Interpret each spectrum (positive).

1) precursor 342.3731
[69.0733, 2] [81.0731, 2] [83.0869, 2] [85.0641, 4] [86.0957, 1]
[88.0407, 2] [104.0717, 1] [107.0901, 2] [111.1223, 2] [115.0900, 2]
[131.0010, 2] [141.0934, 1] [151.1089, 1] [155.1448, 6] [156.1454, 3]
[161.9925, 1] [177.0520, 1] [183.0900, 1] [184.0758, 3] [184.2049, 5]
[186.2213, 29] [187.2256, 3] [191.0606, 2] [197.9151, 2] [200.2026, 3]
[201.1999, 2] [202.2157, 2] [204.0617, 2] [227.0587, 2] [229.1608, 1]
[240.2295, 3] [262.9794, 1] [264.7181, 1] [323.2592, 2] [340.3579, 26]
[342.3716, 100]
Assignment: Tentative composition C22H48NO+. This scan alone may not settle the call. RT 345 s.

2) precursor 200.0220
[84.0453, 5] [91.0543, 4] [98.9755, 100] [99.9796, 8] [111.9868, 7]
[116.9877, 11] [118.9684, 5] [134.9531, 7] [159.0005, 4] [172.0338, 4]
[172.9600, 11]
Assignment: Reads as inorganic or metal-containing ion. This scan alone may not settle the call. RT 340 s.

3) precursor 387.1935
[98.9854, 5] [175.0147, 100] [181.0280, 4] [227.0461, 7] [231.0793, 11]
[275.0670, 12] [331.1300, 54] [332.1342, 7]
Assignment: Tentative composition C19H32O6P+. RT 341 s.
Peaks: 175.0147 C6H8O4P+; 227.0461 C10H12O4P+; 275.0670 C11H16O6P+; 331.1300 C15H24O6P+ loss of C4H8
Candidates for C19H31O6P [M+H]+, with the chance of each: CC(C)(C)c1ccc(OP2(=O)OCC(CO)(CO)CO2)c(C(C)(C)C)c1 (in silico) 0.18; not listed 0.82

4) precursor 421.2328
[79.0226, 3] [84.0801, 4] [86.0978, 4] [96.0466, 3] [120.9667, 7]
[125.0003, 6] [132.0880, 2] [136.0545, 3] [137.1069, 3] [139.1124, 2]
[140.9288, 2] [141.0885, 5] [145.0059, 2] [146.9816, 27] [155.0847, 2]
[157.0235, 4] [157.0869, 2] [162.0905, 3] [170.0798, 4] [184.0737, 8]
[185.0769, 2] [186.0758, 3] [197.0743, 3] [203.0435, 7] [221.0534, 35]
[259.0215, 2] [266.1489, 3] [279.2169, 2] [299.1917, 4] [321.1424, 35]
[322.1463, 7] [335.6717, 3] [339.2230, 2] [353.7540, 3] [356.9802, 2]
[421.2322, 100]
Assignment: Fragments with one fitting formula: 155.0847 C12H11+, 139.1124 C9H15O+, 137.1069 C8H13N2+, 84.0801 C5H10N+. RT 411 s.

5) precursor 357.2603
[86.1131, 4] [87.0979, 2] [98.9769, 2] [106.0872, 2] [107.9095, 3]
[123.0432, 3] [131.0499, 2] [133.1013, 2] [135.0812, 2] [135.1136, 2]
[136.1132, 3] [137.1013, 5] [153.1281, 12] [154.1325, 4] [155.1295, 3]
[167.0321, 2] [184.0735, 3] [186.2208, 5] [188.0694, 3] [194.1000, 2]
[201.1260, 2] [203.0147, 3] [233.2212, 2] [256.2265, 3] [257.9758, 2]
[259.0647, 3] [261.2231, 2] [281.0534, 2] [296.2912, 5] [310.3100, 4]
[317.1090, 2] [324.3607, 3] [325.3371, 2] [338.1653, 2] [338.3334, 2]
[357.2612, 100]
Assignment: Tentative composition C20H37O5+. This scan alone may not settle the call. RT 399 s.

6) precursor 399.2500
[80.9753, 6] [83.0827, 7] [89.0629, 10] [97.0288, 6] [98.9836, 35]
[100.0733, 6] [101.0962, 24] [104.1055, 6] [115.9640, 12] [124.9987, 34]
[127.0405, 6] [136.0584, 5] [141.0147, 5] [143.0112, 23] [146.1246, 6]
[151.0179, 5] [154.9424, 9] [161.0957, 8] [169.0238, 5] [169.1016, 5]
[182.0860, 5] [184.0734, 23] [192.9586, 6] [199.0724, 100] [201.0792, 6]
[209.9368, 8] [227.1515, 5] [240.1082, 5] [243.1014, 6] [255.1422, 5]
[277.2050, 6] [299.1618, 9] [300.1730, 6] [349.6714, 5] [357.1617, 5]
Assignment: Tentatively Tri(butoxyethyl)phosphate, CCCCOCCOP(=O)(OCCOCCCC)OCCOCCCC (C18H39O7P, [M+H]+). Likely class: Organic phosphoric acids and derivatives. RT 412 s.
Peaks: 97.0288 C5H5O2+; 98.9836 H4O4P+; 101.0962 C6H13O+; 124.9987 C2H6O4P+; 143.0112 C2H8O5P+; 161.0957 C11H13O+; 169.1016 C13H13+; 184.0734 C9H12O4+•; 199.0724 C6H16O5P+; 299.1618 C12H28O6P+
Candidates for C18H39O7P [M+H]+, with the chance of each: Tri(butoxyethyl)phosphate, CCCCOCCOP(=O)(OCCOCCCC)OCCOCCCC 0.56; tris[1-(2-methylpropoxy)ethyl] phosphate, CC(C)COC(C)OP(=O)(OC(C)OCC(C)C)OC(C)OCC(C)C 0.06; not listed 0.38

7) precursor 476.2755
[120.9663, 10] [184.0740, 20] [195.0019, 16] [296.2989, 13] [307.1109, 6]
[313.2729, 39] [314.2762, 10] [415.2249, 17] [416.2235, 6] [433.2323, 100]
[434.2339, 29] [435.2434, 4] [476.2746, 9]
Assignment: Likely the lipid LPE 16:0 (C21H44NO7P, [M+Na]+). This scan alone may not settle the call. RT 388 s.
Peaks: 195.0019 C3H9NaO6P+; 313.2729 C19H37O3+; 433.2323 C19H39NaO7P+ loss of C2H5N; 476.2746 C21H44NNaO7P+ precursor

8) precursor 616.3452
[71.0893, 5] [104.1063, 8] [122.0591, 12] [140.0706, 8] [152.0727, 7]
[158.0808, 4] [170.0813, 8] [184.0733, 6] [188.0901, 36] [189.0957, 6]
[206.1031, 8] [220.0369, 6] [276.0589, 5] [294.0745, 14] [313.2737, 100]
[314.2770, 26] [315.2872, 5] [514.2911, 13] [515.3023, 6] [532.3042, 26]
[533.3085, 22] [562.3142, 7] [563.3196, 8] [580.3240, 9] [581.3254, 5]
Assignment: Likely formula C27H54NO12P ([M+H]+, ion C27H55NO12P+). Likely class: Glycerophospholipids. RT 378 s.
Peaks: 104.1063 C5H14NO+; 122.0591 C7H8NO+; 140.0706 C7H10NO2+; 158.0808 C7H12NO3+; 170.0813 C8H12NO3+; 184.0733 C5H15NO4P+; 206.1031 C8H16NO5+; 220.0369 C7H11NO5P+; 313.2737 C19H37O3+; 315.2872 C19H39O3+; 514.2911 C26H45NO7P+; 532.3042 C26H47NO8P+ loss of CH8O4; 533.3085 C23H50O11P+ loss of C4H5NO; 562.3142 C27H49NO9P+ loss of 3 H2O; 563.3196 C24H52O12P+ loss of C3H3N; 580.3240 C27H51NO10P+ loss of 2 H2O
Candidates for C27H54NO12P [M+H]+, with the chance of each: CCCCCCCCCCCCCCCC(=O)OCC(O)COP(=O)(O)OCCNCC1(O)OCC(O)C(O)C1O 0.41; CCCCCCCCCCCCCCCC(=O)OC(CO)COP(=O)(O)OCCNCC1(O)OCC(O)C(O)C1O 0.13; not listed 0.46

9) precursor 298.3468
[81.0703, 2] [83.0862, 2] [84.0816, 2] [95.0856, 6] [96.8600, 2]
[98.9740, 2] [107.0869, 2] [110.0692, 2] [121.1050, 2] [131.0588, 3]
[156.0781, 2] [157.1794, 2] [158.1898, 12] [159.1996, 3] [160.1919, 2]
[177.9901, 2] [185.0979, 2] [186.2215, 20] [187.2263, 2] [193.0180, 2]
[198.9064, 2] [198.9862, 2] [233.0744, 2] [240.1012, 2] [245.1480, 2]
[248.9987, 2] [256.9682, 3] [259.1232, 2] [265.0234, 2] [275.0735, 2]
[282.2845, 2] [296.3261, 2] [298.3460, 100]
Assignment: Ion formula C20H44N+; adduct and structure open. RT 372 s.

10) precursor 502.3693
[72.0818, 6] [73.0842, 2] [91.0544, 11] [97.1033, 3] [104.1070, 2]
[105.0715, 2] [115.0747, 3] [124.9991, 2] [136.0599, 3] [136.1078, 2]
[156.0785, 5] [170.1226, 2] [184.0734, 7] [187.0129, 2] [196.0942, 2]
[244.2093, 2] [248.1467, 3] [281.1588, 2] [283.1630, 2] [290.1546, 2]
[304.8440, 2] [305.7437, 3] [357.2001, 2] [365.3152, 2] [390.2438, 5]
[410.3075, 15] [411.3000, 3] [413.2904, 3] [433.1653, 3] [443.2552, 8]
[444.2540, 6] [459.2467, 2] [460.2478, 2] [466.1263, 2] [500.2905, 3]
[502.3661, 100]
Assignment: Fragments with one fitting formula: 104.1070 C5H14NO+, 91.0544 C7H7+. RT 409 s.

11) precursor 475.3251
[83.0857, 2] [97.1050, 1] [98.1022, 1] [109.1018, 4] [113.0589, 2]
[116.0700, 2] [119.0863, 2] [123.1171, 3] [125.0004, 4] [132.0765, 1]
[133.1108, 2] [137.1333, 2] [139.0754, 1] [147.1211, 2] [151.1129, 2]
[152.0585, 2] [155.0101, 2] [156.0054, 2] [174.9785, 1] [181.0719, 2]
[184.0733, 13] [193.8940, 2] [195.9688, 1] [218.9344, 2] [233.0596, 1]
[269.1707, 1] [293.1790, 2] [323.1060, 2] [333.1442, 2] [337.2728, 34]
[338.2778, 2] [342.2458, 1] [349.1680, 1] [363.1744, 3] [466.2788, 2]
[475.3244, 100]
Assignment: Fragments with one fitting formula: 123.1171 C9H15+, 119.0863 C9H11+, 109.1018 C8H13+. RT 367 s.

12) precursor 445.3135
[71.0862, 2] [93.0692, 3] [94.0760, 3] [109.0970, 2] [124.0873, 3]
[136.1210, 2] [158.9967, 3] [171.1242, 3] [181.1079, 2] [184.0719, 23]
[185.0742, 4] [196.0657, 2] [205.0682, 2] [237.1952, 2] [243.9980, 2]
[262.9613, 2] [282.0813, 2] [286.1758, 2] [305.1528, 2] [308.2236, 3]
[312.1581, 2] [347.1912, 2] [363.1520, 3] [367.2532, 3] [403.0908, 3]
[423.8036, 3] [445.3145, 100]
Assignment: Fragments with one fitting formula: 93.0692 C7H9+, 71.0862 C5H11+. RT 398 s.

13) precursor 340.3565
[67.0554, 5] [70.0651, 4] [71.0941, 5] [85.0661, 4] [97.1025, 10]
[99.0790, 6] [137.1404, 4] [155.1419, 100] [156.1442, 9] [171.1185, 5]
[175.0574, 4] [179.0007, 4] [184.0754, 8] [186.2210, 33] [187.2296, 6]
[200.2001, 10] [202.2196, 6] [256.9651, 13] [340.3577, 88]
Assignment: Tentative composition C22H46NO+. RT 360 s.
Peaks: 70.0651 C4H8N+; 155.1419 C10H19O+; 186.2210 C12H28N+; 200.2001 C12H26NO+; 340.3577 C22H46NO+ precursor
Candidates for C22H45NO [M+H]+, with the chance of each: N-(4-pentoxypent-4-enyl)-N-propylnonan-1-amine, C=C(CCCN(CCC)CCCCCCCCC)OCCCCC 0.06; Docosanamide, CCCCCCCCCCCCCCCCCCCCCC(N)=O 0.06; not listed 0.88

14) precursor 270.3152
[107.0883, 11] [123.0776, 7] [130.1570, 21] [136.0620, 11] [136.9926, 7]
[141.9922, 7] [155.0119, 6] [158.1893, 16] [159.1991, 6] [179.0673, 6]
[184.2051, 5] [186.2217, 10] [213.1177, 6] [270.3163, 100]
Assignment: Ion formula C18H40N+; adduct and structure open. RT 352 s.

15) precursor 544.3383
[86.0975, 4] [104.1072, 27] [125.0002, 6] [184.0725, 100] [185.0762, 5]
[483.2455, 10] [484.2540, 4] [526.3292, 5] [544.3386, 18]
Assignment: Likely the lipid LPC 20:4 (C28H50NO7P, [M+H]+). RT 381 s.
Peaks: 104.1072 C5H14NO+; 125.0002 C2H6O4P+; 184.0725 C5H15NO4P+; 526.3292 C28H49NO6P+ loss of H2O; 544.3386 C28H51NO7P+ precursor

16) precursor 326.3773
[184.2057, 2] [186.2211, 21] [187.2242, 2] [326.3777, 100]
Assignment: [M]+ of C22H48N; probably Didecyl-dimethylammonium, CCCCCCCCCC[N+](C)(C)CCCCCCCCCC or a near isomer. Likely class: Organonitrogen compounds. RT 397 s.
Peaks: 184.2057 C12H26N+; 186.2211 C12H28N+; 326.3777 C22H48N+ precursor
Candidates for C22H48N [M]+, with the chance of each: Didecyl-dimethylammonium, CCCCCCCCCC[N+](C)(C)CCCCCCCCCC 0.81; not listed 0.19

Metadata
Mass spectrometer: impact
Run type: medium control
Time: 72 h
Setting: static 24-well plate, 37 C
Medium: Cordwell artificial sputum medium
Title: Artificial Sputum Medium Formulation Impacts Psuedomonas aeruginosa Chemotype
